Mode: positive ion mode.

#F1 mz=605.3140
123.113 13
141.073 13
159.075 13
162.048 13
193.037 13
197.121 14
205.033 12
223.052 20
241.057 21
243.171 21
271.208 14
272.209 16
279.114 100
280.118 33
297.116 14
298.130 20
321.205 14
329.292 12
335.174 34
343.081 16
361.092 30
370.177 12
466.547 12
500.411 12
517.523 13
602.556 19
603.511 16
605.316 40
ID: The ion is C33H51O6P2+. This scan alone may not settle the call. RT 691 s.

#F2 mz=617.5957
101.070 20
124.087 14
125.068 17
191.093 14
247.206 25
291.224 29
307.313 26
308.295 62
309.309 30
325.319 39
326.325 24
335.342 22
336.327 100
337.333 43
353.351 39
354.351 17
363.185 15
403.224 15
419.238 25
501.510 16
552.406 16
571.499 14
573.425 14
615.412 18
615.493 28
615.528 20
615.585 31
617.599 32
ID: Low-mass fragments fit 101.070 C4H9N2O+. Ranked ion formulas (unconfirmed): C40H77N2O2+ 0.32. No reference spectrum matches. RT 700 s.

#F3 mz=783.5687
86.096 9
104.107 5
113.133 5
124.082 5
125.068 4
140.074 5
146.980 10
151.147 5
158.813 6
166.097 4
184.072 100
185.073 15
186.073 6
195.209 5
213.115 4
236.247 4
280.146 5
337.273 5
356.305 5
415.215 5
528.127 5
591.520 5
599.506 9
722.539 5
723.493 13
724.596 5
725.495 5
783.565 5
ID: Best ion formula, uncertain: C44H81NO8P+. The selected precursor is its M+1 isotope peak. (p = 0.52). RT 692 s.

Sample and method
Study organism: Pseudomonas aeruginosa group
Mass spectrometer: maXis
Run details: health: cystic fibrosis; material: sputum culture in artificial CF medium; setting: pH 5
Title: WinCF pH Experiments
Tags: cystic fibrosis
